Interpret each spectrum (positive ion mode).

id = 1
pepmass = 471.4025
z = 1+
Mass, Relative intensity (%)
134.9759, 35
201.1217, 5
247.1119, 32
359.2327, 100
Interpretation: Composition C28H55O5+; not identified further. This scan alone may not settle the call. Much of the strong signal is not assigned to this ion. RT 52.6 min.

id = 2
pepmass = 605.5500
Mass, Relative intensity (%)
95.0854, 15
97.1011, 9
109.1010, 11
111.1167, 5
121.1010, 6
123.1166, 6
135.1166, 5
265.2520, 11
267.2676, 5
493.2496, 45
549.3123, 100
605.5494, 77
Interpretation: Ion formula probably C39H73O4+. RT 52.7 min.

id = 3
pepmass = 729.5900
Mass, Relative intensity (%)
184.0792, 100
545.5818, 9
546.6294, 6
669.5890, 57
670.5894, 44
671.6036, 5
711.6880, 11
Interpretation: Ion formula probably C41H82N2O6P+. This scan alone may not settle the call. Much of the strong signal is not assigned to this ion. RT 51.3 min.

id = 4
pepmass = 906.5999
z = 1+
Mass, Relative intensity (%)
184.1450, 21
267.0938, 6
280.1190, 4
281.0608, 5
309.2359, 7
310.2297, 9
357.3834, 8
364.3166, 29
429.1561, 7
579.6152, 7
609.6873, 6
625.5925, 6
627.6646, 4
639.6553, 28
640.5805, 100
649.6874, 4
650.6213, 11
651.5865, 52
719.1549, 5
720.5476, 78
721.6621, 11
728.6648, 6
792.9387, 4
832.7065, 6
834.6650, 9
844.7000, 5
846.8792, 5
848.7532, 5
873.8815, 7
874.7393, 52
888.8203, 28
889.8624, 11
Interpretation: Ion formula probably C47H89NO13P+. Another ion of the same compound would help confirm this. Estimated probability 0.58. RT 51.3 min.
Annotated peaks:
m/z 625.5925 C43H77O2+
m/z 649.6874 C44H89O2+
m/z 650.6213 C45H80NO+
m/z 720.5476 C43H77O6P+•

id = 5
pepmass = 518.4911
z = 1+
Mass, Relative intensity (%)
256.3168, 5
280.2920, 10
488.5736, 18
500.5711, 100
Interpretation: Composition C34H64NO2+; not identified further. This scan alone may not settle the call. Much of the strong signal is not assigned to this ion. RT 52.9 min.

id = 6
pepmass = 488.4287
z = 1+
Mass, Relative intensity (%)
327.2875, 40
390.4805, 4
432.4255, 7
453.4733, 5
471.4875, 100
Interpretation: Ion formula probably C28H58NO5+. Much of the strong signal is not assigned to this ion. RT 52.6 min.

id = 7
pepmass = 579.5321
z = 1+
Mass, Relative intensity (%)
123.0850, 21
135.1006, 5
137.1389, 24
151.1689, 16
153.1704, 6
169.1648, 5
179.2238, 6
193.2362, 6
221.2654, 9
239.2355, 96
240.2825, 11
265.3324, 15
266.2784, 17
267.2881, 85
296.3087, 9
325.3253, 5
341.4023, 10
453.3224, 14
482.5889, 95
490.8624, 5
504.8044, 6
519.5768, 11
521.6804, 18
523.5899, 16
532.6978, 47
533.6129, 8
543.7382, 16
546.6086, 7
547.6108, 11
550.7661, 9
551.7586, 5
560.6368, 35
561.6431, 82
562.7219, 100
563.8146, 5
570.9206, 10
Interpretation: Composition C37H71O4+; not identified further. This scan alone may not settle the call. RT 52.5 min.

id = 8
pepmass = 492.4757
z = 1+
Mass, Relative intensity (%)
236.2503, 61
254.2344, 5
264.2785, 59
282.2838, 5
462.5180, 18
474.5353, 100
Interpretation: Composition C32H62NO2+; not identified further. This scan alone may not settle the call. RT 52.2 min.

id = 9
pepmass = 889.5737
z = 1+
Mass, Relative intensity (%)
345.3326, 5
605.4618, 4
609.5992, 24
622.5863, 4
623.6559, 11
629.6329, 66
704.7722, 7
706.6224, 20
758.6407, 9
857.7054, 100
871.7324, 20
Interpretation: Ion formula probably C47H86O13P+. This scan alone may not settle the call. Much of the strong signal is not assigned to this ion. RT 51.4 min.

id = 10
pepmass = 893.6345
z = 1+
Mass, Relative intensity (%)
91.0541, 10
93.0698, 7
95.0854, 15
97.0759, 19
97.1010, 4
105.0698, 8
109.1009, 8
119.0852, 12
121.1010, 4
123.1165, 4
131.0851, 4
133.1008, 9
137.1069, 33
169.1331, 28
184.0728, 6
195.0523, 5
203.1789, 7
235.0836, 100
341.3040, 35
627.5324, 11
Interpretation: Fragments with one fitting formula: 137.1069 C8H13N2+, 133.1008 C10H13+, 119.0852 C9H11+, 109.1009 C8H13+, 105.0698 C8H9+, 97.0759 C5H9N2+, 95.0854 C7H11+, 93.0698 C7H9+, 91.0541 C7H7+. RT 52.7 min.

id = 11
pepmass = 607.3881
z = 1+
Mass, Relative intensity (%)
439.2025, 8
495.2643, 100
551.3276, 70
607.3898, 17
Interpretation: Ion formula probably C38H56O4P+. Estimated probability 0.70. RT 51.2 min.
Annotated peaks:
m/z 439.2025 C26H32O4P+
m/z 495.2643 C30H40O4P+
m/z 551.3276 C34H48O4P+ (C4H8 lost)
m/z 607.3898 precursor
Ranked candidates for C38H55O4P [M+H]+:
CC(C)(C)c1ccc(OP(=O)(Oc2ccc(C(C)(C)C)cc2C(C)(C)C)Oc2ccc(C(C)(C)C)cc2C(C)(C)C)cc1 (in silico): 0.14
none of these: 0.86

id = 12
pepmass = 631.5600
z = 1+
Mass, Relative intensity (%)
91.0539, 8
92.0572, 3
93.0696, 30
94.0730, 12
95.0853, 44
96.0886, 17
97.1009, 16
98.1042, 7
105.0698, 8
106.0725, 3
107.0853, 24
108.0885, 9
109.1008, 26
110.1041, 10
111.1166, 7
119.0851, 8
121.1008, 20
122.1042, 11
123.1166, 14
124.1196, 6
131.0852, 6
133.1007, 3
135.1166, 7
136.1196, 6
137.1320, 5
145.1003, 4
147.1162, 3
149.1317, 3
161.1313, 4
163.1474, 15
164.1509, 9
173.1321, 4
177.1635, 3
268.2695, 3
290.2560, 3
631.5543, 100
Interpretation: Candidate ion formulas, none certain: C36H75N2O6+, score 0.81. Assuming C36H75N2O6+: assigned ions: 177.1635 C13H21+, 173.1321 C13H17+, 163.1474 C12H19+, 161.1313 C12H17+, 149.1317 C11H17+, 147.1162 C11H15+, 145.1003 C11H13+, 137.1320 C10H17+, 135.1166 C10H15+, 133.1007 C10H13+, 131.0852 C10H11+, 123.1166 C9H15+, 121.1008 C9H13+, 119.0851 C9H11+, 111.1166 C8H15+, 109.1008 C8H13+, 107.0853 C8H11+, 105.0698 C8H9+, 97.1009 C7H13+, 95.0853 C7H11+, 93.0696 C7H9+, 91.0539 C7H7+. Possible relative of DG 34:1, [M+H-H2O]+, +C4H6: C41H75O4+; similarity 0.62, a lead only. RT 51.6 min.

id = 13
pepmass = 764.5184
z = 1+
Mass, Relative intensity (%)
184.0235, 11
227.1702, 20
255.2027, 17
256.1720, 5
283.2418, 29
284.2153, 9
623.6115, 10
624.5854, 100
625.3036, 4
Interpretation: Ion formula probably C43H75NO8P+. Much of the strong signal is not assigned to this ion. RT 52.0 min.

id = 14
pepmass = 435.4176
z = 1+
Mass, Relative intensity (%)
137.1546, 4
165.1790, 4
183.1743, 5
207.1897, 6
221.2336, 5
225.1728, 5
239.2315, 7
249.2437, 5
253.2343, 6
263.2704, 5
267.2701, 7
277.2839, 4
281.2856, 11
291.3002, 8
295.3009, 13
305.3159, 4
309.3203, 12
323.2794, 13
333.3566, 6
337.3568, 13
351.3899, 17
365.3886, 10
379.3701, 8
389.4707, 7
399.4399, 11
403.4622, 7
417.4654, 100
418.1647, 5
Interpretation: Composition C29H55O2+; not identified further. This scan alone may not settle the call. Much of the strong signal is not assigned to this ion. RT 51.8 min.

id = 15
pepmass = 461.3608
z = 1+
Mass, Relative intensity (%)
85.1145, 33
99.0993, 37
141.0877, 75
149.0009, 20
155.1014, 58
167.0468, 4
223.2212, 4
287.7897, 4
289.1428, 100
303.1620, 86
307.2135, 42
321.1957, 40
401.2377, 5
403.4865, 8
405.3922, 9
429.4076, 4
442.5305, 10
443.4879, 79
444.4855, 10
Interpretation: Composition C29H49O4+; not identified further. This scan alone may not settle the call. Much of the strong signal is not assigned to this ion. RT 51.5 min.

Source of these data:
Organism: Homo sapiens
Instrument: LTQ Orbitrap Velos
Study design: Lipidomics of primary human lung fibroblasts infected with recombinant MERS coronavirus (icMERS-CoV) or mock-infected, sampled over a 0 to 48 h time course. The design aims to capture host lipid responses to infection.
Time: 48 h
Method: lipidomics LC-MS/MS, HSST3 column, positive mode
Treatment: mock infection (control)
Material: primary lung fibroblasts
Project: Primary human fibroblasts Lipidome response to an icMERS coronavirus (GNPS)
